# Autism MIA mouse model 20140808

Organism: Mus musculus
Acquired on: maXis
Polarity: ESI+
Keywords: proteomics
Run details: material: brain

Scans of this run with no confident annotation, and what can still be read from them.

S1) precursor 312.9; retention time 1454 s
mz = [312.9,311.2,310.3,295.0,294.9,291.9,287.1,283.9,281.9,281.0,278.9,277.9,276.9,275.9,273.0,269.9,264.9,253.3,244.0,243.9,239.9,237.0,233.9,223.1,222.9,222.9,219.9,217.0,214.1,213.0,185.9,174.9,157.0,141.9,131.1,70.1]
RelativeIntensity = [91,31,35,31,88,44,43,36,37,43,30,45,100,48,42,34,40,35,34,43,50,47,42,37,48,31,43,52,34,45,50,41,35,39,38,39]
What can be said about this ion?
Reads as inorganic or metal-containing ion.

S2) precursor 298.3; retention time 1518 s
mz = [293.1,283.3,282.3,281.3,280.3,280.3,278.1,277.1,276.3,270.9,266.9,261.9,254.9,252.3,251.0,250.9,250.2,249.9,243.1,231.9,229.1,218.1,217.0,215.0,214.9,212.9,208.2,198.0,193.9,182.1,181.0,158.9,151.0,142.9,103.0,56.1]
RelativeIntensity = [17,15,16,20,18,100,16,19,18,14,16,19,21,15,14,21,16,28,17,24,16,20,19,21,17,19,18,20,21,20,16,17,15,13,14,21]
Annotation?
Tentative composition C18H36NO2+.

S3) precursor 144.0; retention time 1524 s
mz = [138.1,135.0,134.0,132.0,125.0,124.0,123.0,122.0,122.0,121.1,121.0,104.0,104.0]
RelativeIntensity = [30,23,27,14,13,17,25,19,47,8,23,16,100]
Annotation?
Reads as inorganic or metal-containing ion.

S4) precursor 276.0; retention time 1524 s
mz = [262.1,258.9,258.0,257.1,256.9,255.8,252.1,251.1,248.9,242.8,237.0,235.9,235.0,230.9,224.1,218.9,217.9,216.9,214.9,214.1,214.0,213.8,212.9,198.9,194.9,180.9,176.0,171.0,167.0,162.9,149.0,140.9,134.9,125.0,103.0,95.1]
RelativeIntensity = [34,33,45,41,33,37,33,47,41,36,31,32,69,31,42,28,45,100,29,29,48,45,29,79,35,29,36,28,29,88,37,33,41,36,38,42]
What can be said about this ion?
Reads as inorganic or metal-containing ion.

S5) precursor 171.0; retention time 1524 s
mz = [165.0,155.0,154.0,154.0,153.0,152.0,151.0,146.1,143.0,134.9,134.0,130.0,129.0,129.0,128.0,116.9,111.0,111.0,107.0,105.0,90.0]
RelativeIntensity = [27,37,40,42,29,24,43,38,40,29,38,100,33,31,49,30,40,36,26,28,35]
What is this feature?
Reads as inorganic or metal-containing ion.

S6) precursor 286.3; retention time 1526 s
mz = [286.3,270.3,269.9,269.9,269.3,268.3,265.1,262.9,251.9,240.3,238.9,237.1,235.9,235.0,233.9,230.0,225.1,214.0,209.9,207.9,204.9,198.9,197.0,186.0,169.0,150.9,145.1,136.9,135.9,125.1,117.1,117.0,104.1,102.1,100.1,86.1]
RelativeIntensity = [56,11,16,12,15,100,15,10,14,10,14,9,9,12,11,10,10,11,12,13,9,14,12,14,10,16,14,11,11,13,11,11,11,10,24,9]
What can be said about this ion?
Tentative composition C17H36NO2+.

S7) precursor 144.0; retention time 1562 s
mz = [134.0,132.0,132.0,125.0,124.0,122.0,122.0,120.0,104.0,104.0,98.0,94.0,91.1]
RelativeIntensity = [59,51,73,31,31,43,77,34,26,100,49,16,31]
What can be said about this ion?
Reads as inorganic or metal-containing ion.

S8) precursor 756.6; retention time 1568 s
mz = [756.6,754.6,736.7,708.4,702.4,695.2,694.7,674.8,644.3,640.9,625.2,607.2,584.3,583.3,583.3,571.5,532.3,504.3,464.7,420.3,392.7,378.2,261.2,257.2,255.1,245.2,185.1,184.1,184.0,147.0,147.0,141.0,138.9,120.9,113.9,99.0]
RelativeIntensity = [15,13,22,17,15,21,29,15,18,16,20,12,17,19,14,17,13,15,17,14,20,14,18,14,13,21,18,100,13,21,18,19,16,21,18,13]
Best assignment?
Likely the lipid PC 34:3 (C42H78NO8P, [M+H]+).

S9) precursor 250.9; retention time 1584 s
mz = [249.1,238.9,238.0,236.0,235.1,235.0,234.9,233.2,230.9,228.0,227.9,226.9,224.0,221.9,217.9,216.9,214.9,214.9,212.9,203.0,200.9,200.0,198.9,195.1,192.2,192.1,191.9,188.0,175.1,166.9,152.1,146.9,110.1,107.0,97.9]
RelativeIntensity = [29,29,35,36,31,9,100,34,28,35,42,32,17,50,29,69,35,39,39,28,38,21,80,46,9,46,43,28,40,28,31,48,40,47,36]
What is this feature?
Reads as inorganic or metal-containing ion.

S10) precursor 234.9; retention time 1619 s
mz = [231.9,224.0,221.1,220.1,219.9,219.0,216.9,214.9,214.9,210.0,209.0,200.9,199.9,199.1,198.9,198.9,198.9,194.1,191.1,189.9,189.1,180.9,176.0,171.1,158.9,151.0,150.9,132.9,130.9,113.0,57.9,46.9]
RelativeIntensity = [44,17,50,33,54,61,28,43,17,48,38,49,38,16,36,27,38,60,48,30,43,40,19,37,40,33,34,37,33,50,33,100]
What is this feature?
Reads as inorganic or metal-containing ion.

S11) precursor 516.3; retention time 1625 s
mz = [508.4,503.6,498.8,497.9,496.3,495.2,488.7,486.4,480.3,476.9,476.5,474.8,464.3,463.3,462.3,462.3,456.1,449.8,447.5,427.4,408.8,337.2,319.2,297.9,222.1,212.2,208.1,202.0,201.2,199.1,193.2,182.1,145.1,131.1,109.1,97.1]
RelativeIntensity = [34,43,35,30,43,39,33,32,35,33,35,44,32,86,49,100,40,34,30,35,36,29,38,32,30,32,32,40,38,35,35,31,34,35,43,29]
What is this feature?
Tentative composition C26H46NO7S+.

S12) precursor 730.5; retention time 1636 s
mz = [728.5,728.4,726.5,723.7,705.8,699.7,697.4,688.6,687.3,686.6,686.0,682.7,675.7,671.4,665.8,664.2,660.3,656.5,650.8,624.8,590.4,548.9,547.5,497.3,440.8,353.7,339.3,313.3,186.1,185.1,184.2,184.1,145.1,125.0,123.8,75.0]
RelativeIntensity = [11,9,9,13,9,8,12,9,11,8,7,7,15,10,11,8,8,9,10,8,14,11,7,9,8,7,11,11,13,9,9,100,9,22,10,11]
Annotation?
Ion C40H77NO8P+, likely [M+H]+ of C40H76NO8P; structure open. Likely class: Glycerophospholipids.

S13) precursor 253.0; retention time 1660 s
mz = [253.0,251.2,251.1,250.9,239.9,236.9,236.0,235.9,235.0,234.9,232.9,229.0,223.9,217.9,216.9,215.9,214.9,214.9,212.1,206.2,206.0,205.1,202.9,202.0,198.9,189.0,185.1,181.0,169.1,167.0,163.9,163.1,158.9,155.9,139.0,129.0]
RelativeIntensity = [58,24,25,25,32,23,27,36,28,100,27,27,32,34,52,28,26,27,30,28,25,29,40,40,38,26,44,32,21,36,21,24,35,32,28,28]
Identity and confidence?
Reads as inorganic or metal-containing ion.

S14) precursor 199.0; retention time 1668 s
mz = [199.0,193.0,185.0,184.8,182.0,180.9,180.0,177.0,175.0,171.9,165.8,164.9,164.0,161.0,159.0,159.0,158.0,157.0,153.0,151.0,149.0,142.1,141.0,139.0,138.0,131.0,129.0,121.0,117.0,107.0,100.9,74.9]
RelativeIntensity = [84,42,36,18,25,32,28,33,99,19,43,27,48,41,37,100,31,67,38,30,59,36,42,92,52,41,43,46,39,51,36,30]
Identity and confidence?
Reads as inorganic or metal-containing ion.

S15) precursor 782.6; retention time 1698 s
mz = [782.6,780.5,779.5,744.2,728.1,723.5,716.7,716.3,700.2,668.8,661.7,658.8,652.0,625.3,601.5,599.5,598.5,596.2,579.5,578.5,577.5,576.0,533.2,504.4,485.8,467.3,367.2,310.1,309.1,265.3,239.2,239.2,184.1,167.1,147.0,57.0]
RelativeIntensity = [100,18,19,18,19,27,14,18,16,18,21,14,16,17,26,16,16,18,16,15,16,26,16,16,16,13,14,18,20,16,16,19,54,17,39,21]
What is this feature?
Tentative composition C44H81NO8P+.

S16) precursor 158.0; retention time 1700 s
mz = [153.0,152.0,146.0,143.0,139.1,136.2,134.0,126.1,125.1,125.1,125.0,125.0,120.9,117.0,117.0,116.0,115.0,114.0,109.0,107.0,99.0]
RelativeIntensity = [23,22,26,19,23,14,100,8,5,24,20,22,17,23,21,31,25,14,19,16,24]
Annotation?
Reads as inorganic or metal-containing ion.
